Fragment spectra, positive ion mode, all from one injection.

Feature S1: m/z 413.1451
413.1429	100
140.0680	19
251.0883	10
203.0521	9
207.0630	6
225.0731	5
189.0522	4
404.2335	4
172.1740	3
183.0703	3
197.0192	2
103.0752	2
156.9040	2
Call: Best ion formula, uncertain: C18H22N4NaO6+. A better scan would help confirm this. (p = 0.56). Retention time: 0.7 min.
Annotated peaks: 413.1429: C18H22N4NaO6+ (precursor); 251.0883: C11H16NaO5+; 225.0731: C9H14NaO5+; 207.0630: C9H12NaO4+; 203.0521: C6H12NaO6+; 197.0192: C7H5N2O5+; 189.0522: C9H10NaO3+; 140.0680: C5H11NNaO2+; 103.0752: C5H11O2+

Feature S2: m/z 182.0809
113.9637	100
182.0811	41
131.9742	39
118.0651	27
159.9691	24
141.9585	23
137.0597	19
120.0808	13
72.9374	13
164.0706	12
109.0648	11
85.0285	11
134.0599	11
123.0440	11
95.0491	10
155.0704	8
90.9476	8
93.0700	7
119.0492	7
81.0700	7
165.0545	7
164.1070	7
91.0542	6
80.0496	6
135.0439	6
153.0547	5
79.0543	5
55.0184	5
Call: Composition C9H12NO3+; not identified further. Much of the strong signal is not assigned to this ion. Retention time: 0.6 min.

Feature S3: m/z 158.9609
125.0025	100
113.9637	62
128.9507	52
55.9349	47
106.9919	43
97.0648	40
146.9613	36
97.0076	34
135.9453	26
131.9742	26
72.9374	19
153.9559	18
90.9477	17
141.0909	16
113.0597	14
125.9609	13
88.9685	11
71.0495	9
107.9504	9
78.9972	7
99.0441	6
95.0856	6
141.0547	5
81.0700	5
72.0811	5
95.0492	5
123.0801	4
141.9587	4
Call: Reads as inorganic or metal-containing ion. (p = 0.80). Retention time: 0.7 min.

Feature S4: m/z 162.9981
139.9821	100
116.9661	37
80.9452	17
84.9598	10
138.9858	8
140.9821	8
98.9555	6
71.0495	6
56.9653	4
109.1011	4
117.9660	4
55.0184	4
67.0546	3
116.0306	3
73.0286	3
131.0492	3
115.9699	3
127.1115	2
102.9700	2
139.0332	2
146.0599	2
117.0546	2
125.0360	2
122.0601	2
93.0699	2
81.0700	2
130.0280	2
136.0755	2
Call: Reads as inorganic or metal-containing ion. (p = 0.80). Retention time: 0.8 min.

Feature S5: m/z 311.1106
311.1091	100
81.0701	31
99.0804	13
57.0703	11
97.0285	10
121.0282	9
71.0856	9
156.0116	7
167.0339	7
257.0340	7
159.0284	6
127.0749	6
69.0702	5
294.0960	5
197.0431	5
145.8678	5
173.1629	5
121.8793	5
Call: Formula candidates: C15H19O7+ 0.13. By mass alone: 97.0285 C5H5O2+, 81.0701 C6H9+, 71.0856 C5H11+, 69.0702 C5H9+, 57.0703 C4H9+. Retention time: 0.8 min.

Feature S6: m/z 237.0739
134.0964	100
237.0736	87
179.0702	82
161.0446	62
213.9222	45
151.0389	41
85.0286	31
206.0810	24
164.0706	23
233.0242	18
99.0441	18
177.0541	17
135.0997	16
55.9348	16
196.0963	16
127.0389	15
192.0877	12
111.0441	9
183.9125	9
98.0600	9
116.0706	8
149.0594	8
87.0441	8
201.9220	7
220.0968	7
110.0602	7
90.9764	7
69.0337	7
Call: Best ion formula, uncertain: C10H14NaO5+. Another ion of the same compound would help confirm this. Retention time: 0.7 min.

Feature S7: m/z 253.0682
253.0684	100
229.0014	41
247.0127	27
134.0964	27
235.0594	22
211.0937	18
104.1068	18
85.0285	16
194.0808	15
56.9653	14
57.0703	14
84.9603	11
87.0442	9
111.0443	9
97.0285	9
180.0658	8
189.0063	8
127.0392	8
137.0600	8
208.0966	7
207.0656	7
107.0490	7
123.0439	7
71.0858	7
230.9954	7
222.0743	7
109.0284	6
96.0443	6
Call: By mass alone: 127.0392 C6H7O3+, 111.0443 C6H7O2+, 104.1068 C5H14NO+, 97.0285 C5H5O2+, 87.0442 C4H7O2+, 85.0285 C4H5O2+, 71.0858 C5H11+, 57.0703 C4H9+. Possible markers: 104.1068 (choline). Retention time: 0.6 min.

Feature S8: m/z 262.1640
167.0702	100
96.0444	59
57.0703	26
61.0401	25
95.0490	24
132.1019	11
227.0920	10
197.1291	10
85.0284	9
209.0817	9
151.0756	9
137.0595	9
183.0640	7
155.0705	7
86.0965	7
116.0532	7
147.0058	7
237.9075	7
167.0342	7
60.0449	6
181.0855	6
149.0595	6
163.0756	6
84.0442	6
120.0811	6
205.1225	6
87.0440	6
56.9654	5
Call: Formula candidates: C12H24NO5+ 0.33. By mass alone: 120.0811 C8H10N+, 87.0440 C4H7O2+, 86.0965 C5H12N+, 85.0284 C4H5O2+, 84.0442 C4H6NO+, 60.0449 C2H6NO+, 57.0703 C4H9+. Retention time: 0.7 min.

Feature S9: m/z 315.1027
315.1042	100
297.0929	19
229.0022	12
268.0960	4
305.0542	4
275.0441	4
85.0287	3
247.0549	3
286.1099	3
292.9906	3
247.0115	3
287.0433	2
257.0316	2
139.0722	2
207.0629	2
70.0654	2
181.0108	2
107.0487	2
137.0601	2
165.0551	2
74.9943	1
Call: Precursor loses H2O to 297.0929, C6H8O6 to 139.0722. By mass alone: 85.0287 C4H5O2+, 70.0654 C4H8N+. Retention time: 0.7 min.

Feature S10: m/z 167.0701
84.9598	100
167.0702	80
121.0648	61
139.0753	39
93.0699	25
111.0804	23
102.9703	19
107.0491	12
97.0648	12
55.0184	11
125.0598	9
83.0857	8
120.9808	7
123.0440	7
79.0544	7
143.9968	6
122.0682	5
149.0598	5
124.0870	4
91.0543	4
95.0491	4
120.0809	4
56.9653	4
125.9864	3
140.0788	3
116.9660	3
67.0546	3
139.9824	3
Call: Composition C9H11O3+; not identified further. (p = 1.00). Retention time: 0.7 min.
Annotated peaks: 167.0702: C9H11O3+ (precursor); 149.0598: C9H9O2+; 139.0753: C8H11O2+; 125.0598: C7H9O2+; 123.0440: C7H7O2+; 121.0648: C8H9O+; 111.0804: C7H11O+; 107.0491: C7H7O+; 97.0648: C6H9O+; 95.0491: C6H7O+; 93.0699: C7H9+; 91.0543: C7H7+; 83.0857: C6H11+; 79.0544: C6H7+; 55.0184: C3H3O+

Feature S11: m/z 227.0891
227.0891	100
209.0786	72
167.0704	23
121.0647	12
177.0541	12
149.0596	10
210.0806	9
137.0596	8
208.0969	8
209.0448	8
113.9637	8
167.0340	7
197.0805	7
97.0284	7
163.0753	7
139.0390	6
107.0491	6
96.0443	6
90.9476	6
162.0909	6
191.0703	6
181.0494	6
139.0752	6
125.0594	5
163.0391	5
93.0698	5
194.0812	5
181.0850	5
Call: Best ion formula, uncertain: C9H16NaO5+. (p = 0.61). Retention time: 0.6 min.
Annotated peaks: 227.0891: C9H16NaO5+ (precursor); 209.0786: C9H14NaO4+; 167.0704: C9H11O3+; 149.0596: C9H9O2+; 139.0752: C8H11O2+; 139.0390: C7H7O3+; 137.0596: C8H9O2+; 125.0594: C7H9O2+; 121.0647: C8H9O+; 107.0491: C7H7O+; 97.0284: C5H5O2+; 93.0698: C7H9+

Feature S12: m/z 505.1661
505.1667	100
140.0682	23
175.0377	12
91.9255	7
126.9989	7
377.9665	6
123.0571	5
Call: Best ion formula, uncertain: C23H30NaO11+. Another ion of the same compound would help confirm this. Retention time: 0.7 min.

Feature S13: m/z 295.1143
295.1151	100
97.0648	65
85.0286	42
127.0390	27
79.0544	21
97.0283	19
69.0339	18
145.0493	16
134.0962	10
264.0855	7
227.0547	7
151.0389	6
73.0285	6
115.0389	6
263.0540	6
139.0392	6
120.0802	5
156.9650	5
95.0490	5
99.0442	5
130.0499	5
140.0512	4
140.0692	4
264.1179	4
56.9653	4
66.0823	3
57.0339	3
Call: Best ion formula, uncertain: C13H20NaO6+. Another ion of the same compound would help confirm this. (p = 0.72). Retention time: 0.6 min.
Annotated peaks: 295.1151: C13H20NaO6+ (precursor); 151.0389: C8H7O3+; 145.0493: C6H9O4+; 139.0392: C7H7O3+; 127.0390: C6H7O3+; 115.0389: C5H7O3+; 99.0442: C5H7O2+; 97.0648: C6H9O+; 97.0283: C5H5O2+; 95.0490: C6H7O+; 85.0286: C4H5O2+; 79.0544: C6H7+; 73.0285: C3H5O2+; 69.0339: C4H5O+; 57.0339: C3H5O+

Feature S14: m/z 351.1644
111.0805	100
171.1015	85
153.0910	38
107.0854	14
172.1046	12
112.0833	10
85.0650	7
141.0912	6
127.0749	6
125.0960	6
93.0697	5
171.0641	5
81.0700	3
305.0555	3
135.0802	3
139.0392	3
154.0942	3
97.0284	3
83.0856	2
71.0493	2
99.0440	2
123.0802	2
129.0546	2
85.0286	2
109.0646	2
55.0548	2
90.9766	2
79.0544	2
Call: C15H27O9+; most likely C15H26O9 as [M+H]+. No structure assigned. (p = 0.76). Retention time: 0.7 min.
Annotated peaks: 171.1015: C9H15O3+; 153.0910: C9H13O2+; 141.0912: C8H13O2+; 127.0749: C7H11O2+; 125.0960: C8H13O+; 111.0805: C7H11O+; 107.0854: C8H11+; 93.0697: C7H9+; 85.0650: C5H9O+

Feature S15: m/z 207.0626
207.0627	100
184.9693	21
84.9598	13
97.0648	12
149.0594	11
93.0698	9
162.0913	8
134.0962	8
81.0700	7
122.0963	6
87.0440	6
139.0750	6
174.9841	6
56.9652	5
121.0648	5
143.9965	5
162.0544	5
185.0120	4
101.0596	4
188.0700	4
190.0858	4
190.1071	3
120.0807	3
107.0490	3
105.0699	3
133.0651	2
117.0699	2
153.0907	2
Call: By mass alone: 105.0699 C8H9+, 97.0648 C6H9O+, 93.0698 C7H9+, 87.0440 C4H7O2+, 81.0700 C6H9+. Retention time: 0.7 min.

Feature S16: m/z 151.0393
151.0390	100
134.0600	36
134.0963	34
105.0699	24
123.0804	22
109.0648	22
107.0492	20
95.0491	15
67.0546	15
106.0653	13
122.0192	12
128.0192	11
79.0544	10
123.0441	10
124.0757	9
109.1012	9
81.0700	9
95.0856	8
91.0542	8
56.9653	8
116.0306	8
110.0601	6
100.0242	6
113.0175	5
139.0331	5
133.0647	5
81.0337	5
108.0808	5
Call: Best ion formula, uncertain: C8H7O3+. Much of the strong signal is not assigned to this ion. Retention time: 0.6 min.

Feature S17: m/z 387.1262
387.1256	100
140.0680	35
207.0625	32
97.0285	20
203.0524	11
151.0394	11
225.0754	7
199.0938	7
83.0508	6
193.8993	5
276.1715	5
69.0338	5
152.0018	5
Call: C15H24NaO10+; most likely C15H24O10 as [M+Na]+. No structure assigned. (p = 0.97). Retention time: 0.6 min.
Annotated peaks: 387.1256: C15H24NaO10+ (precursor); 225.0754: C11H13O5+; 207.0625: C9H12NaO4+; 203.0524: C6H12NaO6+; 199.0938: C8H16NaO4+; 151.0394: C8H7O3+; 97.0285: C5H5O2+; 69.0338: C4H5O+

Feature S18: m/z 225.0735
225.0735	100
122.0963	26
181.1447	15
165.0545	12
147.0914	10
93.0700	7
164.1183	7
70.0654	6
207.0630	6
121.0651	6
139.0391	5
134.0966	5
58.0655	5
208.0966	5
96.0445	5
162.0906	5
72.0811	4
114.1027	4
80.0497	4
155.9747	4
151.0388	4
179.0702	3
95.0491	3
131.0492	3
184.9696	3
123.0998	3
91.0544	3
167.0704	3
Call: Precursor loses H2O to 207.0630. By mass alone: 96.0445 C5H6NO+, 93.0700 C7H9+, 80.0497 C5H6N+, 72.0811 C4H10N+, 70.0654 C4H8N+, 58.0655 C3H8N+. Possible markers: 70.0654 (proline immonium). Retention time: 0.7 min.

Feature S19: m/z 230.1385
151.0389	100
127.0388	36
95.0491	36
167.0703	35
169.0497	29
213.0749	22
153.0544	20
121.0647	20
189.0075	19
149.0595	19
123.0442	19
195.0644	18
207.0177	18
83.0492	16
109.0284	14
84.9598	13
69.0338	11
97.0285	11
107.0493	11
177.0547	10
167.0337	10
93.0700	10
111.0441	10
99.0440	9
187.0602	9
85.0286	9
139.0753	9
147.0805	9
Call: C11H20NO4+; most likely C11H16O4 as [M+NH4]+. No structure assigned. (p = 0.75). Retention time: 0.6 min.
Annotated peaks: 167.0703: C9H11O3+; 153.0544: C8H9O3+; 149.0595: C9H9O2+; 147.0805: C10H11O+; 139.0753: C8H11O2+; 127.0388: C6H7O3+; 123.0442: C7H7O2+; 121.0647: C8H9O+; 111.0441: C6H7O2+; 109.0284: C6H5O2+; 107.0493: C7H7O+; 99.0440: C5H7O2+; 97.0285: C5H5O2+; 95.0491: C6H7O+; 93.0700: C7H9+; 85.0286: C4H5O2+; 83.0492: C5H7O+; 69.0338: C4H5O+

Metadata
Source: Mus musculus
Acquired on: Q Exactive
Study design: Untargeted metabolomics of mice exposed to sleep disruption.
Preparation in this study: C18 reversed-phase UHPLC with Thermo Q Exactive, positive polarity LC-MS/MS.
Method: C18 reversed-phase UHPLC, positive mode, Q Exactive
Treatment: sleep disruption (group not specified)
Strain: C57BL/6N
Project: ONR MouseStudy
Keywords: Sleep disruption
MassIVE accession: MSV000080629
